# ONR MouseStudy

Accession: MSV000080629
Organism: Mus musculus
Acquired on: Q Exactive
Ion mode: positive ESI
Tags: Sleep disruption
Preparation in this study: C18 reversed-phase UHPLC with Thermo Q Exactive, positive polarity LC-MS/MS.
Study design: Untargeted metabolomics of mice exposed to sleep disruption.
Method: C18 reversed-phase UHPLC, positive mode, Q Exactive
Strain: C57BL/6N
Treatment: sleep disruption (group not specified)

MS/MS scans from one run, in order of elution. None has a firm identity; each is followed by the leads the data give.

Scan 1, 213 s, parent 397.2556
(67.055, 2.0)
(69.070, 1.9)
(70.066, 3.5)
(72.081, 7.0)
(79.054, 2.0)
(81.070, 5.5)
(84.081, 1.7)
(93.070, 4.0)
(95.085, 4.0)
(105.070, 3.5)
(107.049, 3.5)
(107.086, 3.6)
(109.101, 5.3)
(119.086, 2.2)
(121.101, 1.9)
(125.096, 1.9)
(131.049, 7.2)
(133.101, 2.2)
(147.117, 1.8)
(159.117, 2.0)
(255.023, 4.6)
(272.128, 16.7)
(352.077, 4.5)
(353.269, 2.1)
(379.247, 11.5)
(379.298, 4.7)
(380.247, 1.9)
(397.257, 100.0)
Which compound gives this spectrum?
Losses from the precursor: H2O to 379.247. Small ions: 159.117 C12H15+, 147.117 C11H15+, 133.101 C10H13+, 121.101 C9H13+, 119.086 C9H11+, 109.101 C8H13+, 107.086 C8H11+, 105.070 C8H9+, 95.085 C7H11+, 93.070 C7H9+, 84.081 C5H10N+, 81.070 C6H9+, 79.054 C6H7+, 72.081 C4H10N+, 70.066 C4H8N+, 69.070 C5H9+, 67.055 C5H7+.

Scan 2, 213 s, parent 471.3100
(81.070, 23.0) C6H9+
(93.070, 17.9) C7H9+
(95.086, 33.6) C7H11+
(105.070, 27.5) C8H9+
(107.086, 29.3) C8H11+
(109.101, 18.8) C8H13+
(119.086, 42.2) C9H11+
(121.101, 23.4) C9H13+
(131.086, 21.2) C10H11+
(133.101, 40.7) C10H13+
(135.117, 15.3) C10H15+
(145.101, 40.5) C11H13+
(147.117, 25.3) C11H15+
(157.101, 31.9) C12H13+
(159.117, 50.0) C12H15+
(161.097, 14.0) C11H13O+
(161.133, 100.0) C12H17+
(169.101, 13.4) C13H13+
(171.117, 25.0) C13H15+
(173.133, 46.8) C13H17+
(175.148, 22.1) C13H19+
(177.091, 13.8) C11H13O2+
(185.133, 20.8) C14H17+
(187.148, 26.8) C14H19+
(189.127, 19.7) C13H17O+
(199.148, 14.2) C15H19+
(201.164, 15.9) C15H21+
(229.159, 17.1) C16H21O+
What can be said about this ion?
Likely formula C29H42O5 ([M+H]+, ion C29H43O5+). Confidence 0.86.

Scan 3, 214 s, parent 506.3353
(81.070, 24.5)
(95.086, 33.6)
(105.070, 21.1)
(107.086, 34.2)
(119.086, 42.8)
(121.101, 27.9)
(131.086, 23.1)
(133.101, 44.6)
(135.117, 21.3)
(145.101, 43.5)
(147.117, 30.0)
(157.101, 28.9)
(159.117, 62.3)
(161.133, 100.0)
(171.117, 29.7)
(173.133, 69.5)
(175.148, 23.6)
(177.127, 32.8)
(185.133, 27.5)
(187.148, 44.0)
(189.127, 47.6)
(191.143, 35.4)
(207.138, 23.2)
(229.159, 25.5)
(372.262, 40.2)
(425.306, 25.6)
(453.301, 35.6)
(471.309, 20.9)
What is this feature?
Small ions: 173.133 C13H17+, 171.117 C13H15+, 161.133 C12H17+, 159.117 C12H15+, 157.101 C12H13+, 147.117 C11H15+, 145.101 C11H13+, 135.117 C10H15+, 133.101 C10H13+, 131.086 C10H11+, 121.101 C9H13+, 119.086 C9H11+, 107.086 C8H11+, 105.070 C8H9+, 95.086 C7H11+, 81.070 C6H9+.

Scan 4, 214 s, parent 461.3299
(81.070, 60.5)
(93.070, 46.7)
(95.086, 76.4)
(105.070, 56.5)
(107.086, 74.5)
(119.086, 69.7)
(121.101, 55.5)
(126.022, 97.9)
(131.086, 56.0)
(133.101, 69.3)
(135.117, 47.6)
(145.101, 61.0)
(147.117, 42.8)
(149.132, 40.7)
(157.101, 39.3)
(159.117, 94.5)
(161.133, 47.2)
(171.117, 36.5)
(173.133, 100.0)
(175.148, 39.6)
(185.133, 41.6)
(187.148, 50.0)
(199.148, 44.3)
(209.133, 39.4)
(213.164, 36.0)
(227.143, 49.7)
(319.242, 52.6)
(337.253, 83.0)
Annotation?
Small ions: 173.133 C13H17+, 171.117 C13H15+, 161.133 C12H17+, 159.117 C12H15+, 157.101 C12H13+, 149.132 C11H17+, 147.117 C11H15+, 145.101 C11H13+, 135.117 C10H15+, 133.101 C10H13+, 131.086 C10H11+, 121.101 C9H13+, 119.086 C9H11+, 107.086 C8H11+, 105.070 C8H9+, 95.086 C7H11+, 93.070 C7H9+, 81.070 C6H9+.

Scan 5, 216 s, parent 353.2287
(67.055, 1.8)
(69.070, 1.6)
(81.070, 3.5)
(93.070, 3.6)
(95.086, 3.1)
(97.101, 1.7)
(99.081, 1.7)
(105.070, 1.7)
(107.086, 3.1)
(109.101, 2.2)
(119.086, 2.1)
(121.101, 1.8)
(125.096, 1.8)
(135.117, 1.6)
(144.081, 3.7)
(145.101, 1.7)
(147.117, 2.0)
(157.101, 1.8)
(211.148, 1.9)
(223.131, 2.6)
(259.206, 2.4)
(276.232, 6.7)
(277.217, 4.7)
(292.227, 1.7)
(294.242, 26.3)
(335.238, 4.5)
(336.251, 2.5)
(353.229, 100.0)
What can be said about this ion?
The ion is C18H34NaO5+.

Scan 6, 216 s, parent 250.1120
(69.070, 13.7) C5H9+
(182.050, 100.0) C6H8N5S+ (loss of C5H8)
(183.053, 7.2)
(194.050, 16.1) C7H8N5S+ (loss of C4H8)
(203.143, 6.1)
(250.112, 49.8) precursor
Annotation?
[M+H]+ of C11H15N5S; best candidate, uncertain: N-(3-methylbut-2-enyl)-2-methylsulfanyl-7H-purin-6-amine, CSc1nc(NCC=C(C)C)c2[nH]cnc2n1. Confidence 0.62.
Ranked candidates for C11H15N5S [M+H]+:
N-(3-methylbut-2-enyl)-2-methylsulfanyl-7H-purin-6-amine, CSc1nc(NCC=C(C)C)c2[nH]cnc2n1 (0.62)
something else (0.38)

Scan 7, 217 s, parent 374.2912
(67.055, 22.6) C5H7+
(81.070, 45.3) C6H9+
(85.065, 16.8) C5H9O+
(93.070, 22.2) C7H9+
(95.086, 42.6) C7H11+
(105.070, 30.1) C8H9+
(107.085, 36.8) C8H11+
(109.065, 16.4) C7H9O+
(109.101, 40.7) C8H13+
(119.085, 34.9) C9H11+
(121.101, 44.5) C9H13+
(123.117, 21.0) C9H15+
(133.101, 45.5) C10H13+
(135.117, 30.7) C10H15+
(145.102, 28.7) C11H13+
(147.117, 41.9) C11H15+
(149.133, 22.3) C11H17+
(157.061, 29.1)
(159.117, 45.1) C12H15+
(161.133, 29.4) C12H17+
(177.127, 24.8) C12H17O+
(185.133, 19.4) C14H17+
(219.174, 49.9)
(246.171, 22.2) C12H24NO4+
(337.248, 19.5)
(355.260, 100.0)
(356.266, 30.6)
(357.209, 24.7)
Which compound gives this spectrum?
Best ion formula, uncertain: C20H40NO5+. This scan alone may not settle the call. Confidence 0.78.

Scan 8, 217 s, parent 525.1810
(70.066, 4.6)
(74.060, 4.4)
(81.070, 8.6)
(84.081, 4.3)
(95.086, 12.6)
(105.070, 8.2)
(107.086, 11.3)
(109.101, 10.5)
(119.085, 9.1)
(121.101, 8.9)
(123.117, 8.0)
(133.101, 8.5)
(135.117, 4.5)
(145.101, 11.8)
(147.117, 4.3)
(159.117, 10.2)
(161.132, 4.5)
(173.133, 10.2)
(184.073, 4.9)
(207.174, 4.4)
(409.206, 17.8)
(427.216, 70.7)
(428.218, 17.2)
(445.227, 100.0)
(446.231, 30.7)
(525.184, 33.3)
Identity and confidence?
Losses from the precursor: SO3 to 445.227. Small ions: 173.133 C13H17+, 159.117 C12H15+, 145.101 C11H13+, 133.101 C10H13+, 123.117 C9H15+, 121.101 C9H13+, 119.085 C9H11+, 109.101 C8H13+, 107.086 C8H11+, 105.070 C8H9+, 95.086 C7H11+, 81.070 C6H9+.

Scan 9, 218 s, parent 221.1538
(55.055, 11.1) C4H7+
(58.066, 48.5)
(69.070, 14.1) C5H9+
(81.070, 41.8) C6H9+
(83.086, 21.8) C6H11+
(87.044, 15.8) C4H7O2+
(91.054, 21.4) C7H7+
(93.070, 23.4) C7H9+
(95.086, 29.6) C7H11+
(105.070, 29.3) C8H9+
(107.086, 43.6) C8H11+
(109.065, 30.6) C7H9O+
(111.080, 11.6) C7H11O+
(112.094, 17.7)
(119.049, 47.0) C8H7O+
(119.086, 26.0) C9H11+
(121.100, 20.1) C9H13+
(123.081, 32.7) C8H11O+ (loss of C6H10O)
(133.101, 25.1) C10H13+ (loss of C4H8O2)
(143.086, 26.0) C11H11+ (loss of C3H10O2)
(161.132, 27.2) C12H17+ (loss of C2H4O2)
(163.040, 22.6)
(175.148, 56.4) C13H19+ (loss of CH2O2)
(178.123, 38.1)
(185.133, 100.0) C14H17+ (loss of 2 H2O)
(186.136, 16.7)
(203.143, 41.6) C14H19O+ (loss of H2O)
(221.154, 72.1) precursor
What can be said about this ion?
Likely formula C14H20O2 ([M+H]+, ion C14H21O2+). Confidence 0.70.

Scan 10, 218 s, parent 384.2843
(57.045, 5.4) C2H5N2+
(67.055, 5.9) C5H7+
(74.072, 100.0)
(81.070, 6.9) C6H9+
(83.086, 5.7) C6H11+
(93.070, 7.5) C7H9+
(95.049, 5.9) C6H7O+
(95.085, 8.3) C7H11+
(107.086, 10.4) C8H11+
(109.101, 6.1) C8H13+
(111.081, 4.8) C7H11O+
(119.086, 6.2) C9H11+
(121.101, 7.4) C9H13+
(133.101, 5.6) C10H13+
(135.117, 6.7) C10H15+
(144.081, 15.1) C10H10N+
(159.117, 5.2) C12H15+
(163.112, 6.0) C11H15O+
(167.107, 5.4) C10H15O2+
(193.122, 5.8) C12H17O2+
(211.133, 7.0) C12H19O3+
(223.133, 5.7) C13H19O3+
(251.115, 5.3)
(275.201, 9.4) C18H27O2+
(293.211, 25.8) C18H29O3+ (loss of C2H9N3O)
(311.222, 9.6) C18H31O4+ (loss of C2H7N3)
(365.266, 5.5)
(384.285, 62.8) precursor
Identity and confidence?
Best ion formula, uncertain: C20H38N3O4+. Confidence 0.50.

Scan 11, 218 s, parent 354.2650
(67.055, 10.1) C5H7+
(81.070, 23.3) C6H9+
(93.070, 17.6) C7H9+
(95.086, 19.4) C7H11+
(105.070, 18.1) C8H9+
(107.086, 26.3) C8H11+
(109.101, 14.7) C8H13+
(119.086, 15.5) C9H11+
(121.101, 14.3) C9H13+
(125.096, 10.2) C8H13O+
(133.101, 16.5) C10H13+
(135.117, 12.5) C10H15+
(145.101, 17.2) C11H13+
(147.117, 15.3) C11H15+
(157.101, 9.7) C12H13+
(159.117, 20.1) C12H15+
(161.133, 11.2) C12H17+
(173.133, 11.1) C13H17+
(185.133, 10.9) C14H17+
(199.148, 11.6)
(213.164, 21.2)
(241.195, 9.8) C18H25+
(259.205, 9.8) C18H27O+ (loss of C2H9NO3)
(276.232, 26.0) C18H30NO+ (loss of C2H6O3)
(277.214, 17.6)
(294.242, 100.0) C18H32NO2+ (loss of C2H4O2)
(295.247, 20.7)
(354.267, 33.8) precursor
Annotation?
Best ion formula, uncertain: C20H36NO4+. Confidence 0.86.

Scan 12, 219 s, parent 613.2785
(86.097, 11.7) C5H12N+
(99.080, 5.7) C6H11O+
(126.022, 20.5) C2H8NO3S+
(137.060, 5.3) C8H9O2+
(159.117, 5.8) C12H15+
(180.102, 100.0) C10H14NO2+
(181.050, 5.8) C9H9O4+
(181.105, 40.3)
(208.064, 8.3) C7H14NO4S+
(209.133, 10.6)
(227.143, 7.9) C16H19O+
(303.170, 5.9) C17H23N2O3+
(304.172, 6.2) C18H26NOS+
(319.242, 10.5)
(337.253, 24.1)
(338.257, 7.4)
(462.267, 58.0) C22H40NO9+
(463.270, 19.7)
(480.278, 18.8)
(481.279, 7.3)
(498.289, 10.5) C23H48NO6S2+
Annotation?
[M+NH4]+ of C26H45NO10S2; a weak lead is 3-Sulfocholyltaurine, CC(CCC(=O)NCCS(=O)(=O)O)C1CCC2C3C(O)CC4CC(OS(=O)(=O)O)CCC4(C)C3CC(O)C12C or something close to it. Confidence 0.51.
Ranked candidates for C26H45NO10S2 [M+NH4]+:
3-Sulfocholyltaurine, CC(CCC(=O)NCCS(=O)(=O)O)C1CCC2C3C(O)CC4CC(OS(=O)(=O)O)CCC4(C)C3CC(O)C12C (0.13)
CC(CCC(=O)NCCS(=O)(=O)O)C1CCC2C3C(OS(=O)(=O)O)CC4CC(O)CCC4(C)C3CC(O)C12C (0.06)
CC(CCC(=O)NCCS(=O)(=O)O)C1CCC2C3C(OS(=O)(=O)O)C(O)C4CC(O)CCC4(C)C3CCC12C (0.04)
something else (0.77)

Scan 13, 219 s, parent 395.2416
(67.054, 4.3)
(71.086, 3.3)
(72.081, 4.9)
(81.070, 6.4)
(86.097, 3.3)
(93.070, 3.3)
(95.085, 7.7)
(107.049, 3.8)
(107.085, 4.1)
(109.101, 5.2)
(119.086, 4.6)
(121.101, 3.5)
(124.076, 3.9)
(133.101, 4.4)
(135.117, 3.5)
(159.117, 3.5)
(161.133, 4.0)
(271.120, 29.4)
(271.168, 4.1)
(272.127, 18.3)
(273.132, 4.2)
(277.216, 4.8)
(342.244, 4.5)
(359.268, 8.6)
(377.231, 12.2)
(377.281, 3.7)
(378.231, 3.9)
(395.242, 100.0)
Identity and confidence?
Losses from the precursor: H2O to 377.231. Small ions: 161.133 C12H17+, 159.117 C12H15+, 135.117 C10H15+, 133.101 C10H13+, 121.101 C9H13+, 119.086 C9H11+, 109.101 C8H13+, 107.085 C8H11+, 95.085 C7H11+, 93.070 C7H9+, 86.097 C5H12N+, 81.070 C6H9+, 72.081 C4H10N+, 71.086 C5H11+, 67.054 C5H7+.

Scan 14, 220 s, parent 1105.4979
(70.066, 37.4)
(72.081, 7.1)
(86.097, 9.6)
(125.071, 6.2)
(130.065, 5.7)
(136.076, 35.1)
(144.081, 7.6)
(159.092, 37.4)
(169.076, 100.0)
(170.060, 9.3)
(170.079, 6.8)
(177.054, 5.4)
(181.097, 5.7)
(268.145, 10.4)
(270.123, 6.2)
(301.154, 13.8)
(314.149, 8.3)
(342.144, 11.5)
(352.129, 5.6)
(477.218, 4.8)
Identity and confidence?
Small ions: 159.092 C10H11N2+, 144.081 C10H10N+, 130.065 C9H8N+, 86.097 C5H12N+, 72.081 C4H10N+, 70.066 C4H8N+.

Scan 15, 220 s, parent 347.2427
(67.055, 13.2) C5H7+
(69.070, 7.5) C5H9+
(79.054, 7.7) C6H7+
(81.070, 22.7) C6H9+
(83.086, 6.9) C6H11+
(93.070, 11.9) C7H9+
(95.086, 20.7) C7H11+
(107.086, 13.0) C8H11+
(109.101, 18.9) C8H13+
(119.086, 9.0) C9H11+
(121.101, 17.9) C9H13+
(131.086, 8.2) C10H11+
(133.101, 15.3) C10H13+
(135.117, 7.9) C10H15+
(145.101, 9.0) C11H13+
(147.117, 11.6) C11H15+
(149.096, 8.8) C10H13O+
(153.091, 12.0) C9H13O2+
(159.117, 8.6) C12H15+
(167.107, 10.7) C10H15O2+
(173.118, 8.3) C9H17O3+
(257.190, 11.9) C18H25O+ (loss of H10O5)
(265.216, 8.2) C17H29O2+ (loss of CH6O4)
(275.200, 71.0) C18H27O2+ (loss of H8O4)
(276.204, 16.6)
(293.211, 100.0) C18H29O3+ (loss of 3 H2O)
(294.214, 23.5)
(311.221, 10.4) C18H31O4+ (loss of 2 H2O)
What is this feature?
Likely formula C18H34O6 ([M+H]+, ion C18H35O6+). Likely class: Fatty Acyls. Confidence 1.00.
Ranked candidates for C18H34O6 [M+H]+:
Phloionic acid, O=C(O)CCCCCCCC(O)C(O)CCCCCCCC(=O)O (0.30)
something else (0.70)

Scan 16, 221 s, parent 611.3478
(180.102, 100.0) C10H14NO2+
(181.106, 11.0)
(303.170, 12.8) C17H23N2O3+
What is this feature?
Best ion formula, uncertain: C33H47N4O7+. This ion alone may not settle the call. Confidence 0.61.

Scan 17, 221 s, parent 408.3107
(81.070, 4.2) C6H9+
(105.070, 4.0) C8H9+
(107.086, 4.7) C8H11+
(119.086, 4.1) C9H11+
(133.101, 4.1) C10H13+
(145.101, 5.3) C11H13+
(159.117, 6.5) C12H15+
(199.148, 4.2) C15H19+
(213.164, 9.7) C16H21+
(227.179, 4.7)
(241.195, 4.8)
(245.154, 4.1)
(337.253, 6.0) C24H33O+ (loss of H9NO3)
(355.264, 100.0) C24H35O2+ (loss of 2 H2O + NH3)
(356.267, 28.9)
(373.274, 28.3) C24H37O3+ (loss of H2O + NH3)
(374.278, 8.2)
Best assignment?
[M+NH4]+ of C24H38O4; a weak lead is 7alpha-hydroxy-3-oxo-5beta-cholan-24-oate, CC(CCC(=O)O)C1CCC2C3C(O)CC4CC(=O)CCC4(C)C3CCC12C or something close to it. Likely class: Steroids and steroid derivatives. Confidence 0.69.
Ranked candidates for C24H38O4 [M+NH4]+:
Apocholic acid, CC(CCC(=O)O)C1CCC2=C3CCC4CC(O)CCC4(C)C3CC(O)C21C (0.30)
7alpha-hydroxy-3-oxo-5beta-cholan-24-oate, CC(CCC(=O)O)C1CCC2C3C(O)CC4CC(=O)CCC4(C)C3CCC12C (0.12)
something else (0.58)

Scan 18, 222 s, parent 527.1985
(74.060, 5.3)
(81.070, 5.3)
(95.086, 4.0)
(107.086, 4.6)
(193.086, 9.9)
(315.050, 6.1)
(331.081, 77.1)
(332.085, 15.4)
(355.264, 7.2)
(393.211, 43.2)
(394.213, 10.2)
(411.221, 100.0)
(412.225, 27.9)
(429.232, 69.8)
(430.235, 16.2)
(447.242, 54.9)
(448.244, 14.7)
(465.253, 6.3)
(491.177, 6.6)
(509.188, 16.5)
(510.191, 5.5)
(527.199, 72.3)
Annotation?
Losses from the precursor: H2O to 509.188, SO3 to 447.242. Small ions: 81.070 C6H9+, 74.060 C3H8NO+. Ranked ion formulas (unconfirmed): C23H35N4O6S2+ 0.10.

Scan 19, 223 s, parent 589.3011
(299.138, 12.0) C17H19N2O3+
(301.154, 7.4) C17H21N2O3+
(333.183, 21.1)
(334.187, 5.4)
(346.192, 39.4) C22H24N3O+
(347.195, 9.4)
(348.207, 42.1) C22H26N3O+
(349.210, 9.5)
(392.197, 14.7) C23H26N3O3+
(405.205, 8.2)
(406.212, 27.0) C24H28N3O3+
(407.217, 6.3)
(421.236, 18.1)
(422.240, 4.4)
(447.215, 6.9) C28H31O5+
(464.218, 100.0) C26H30N3O5+
(465.224, 73.6) C26H31N3O5+•
(466.230, 22.4)
(589.302, 31.4) precursor
Annotation?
Likely formula C33H40N4O6 ([M+H]+, ion C33H41N4O6+). Likely class: Tetrapyrroles and derivatives. Confidence 0.83.
Ranked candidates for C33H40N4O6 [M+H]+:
CC=C1C(=CC2=NC(=Cc3[nH]c(CC4NC(=O)C(CC)=C4C)c(C)c3CCC(=O)O)C(CCC(=O)O)=C2C)NC(=O)C1C (in silico) (0.10)
something else (0.90)
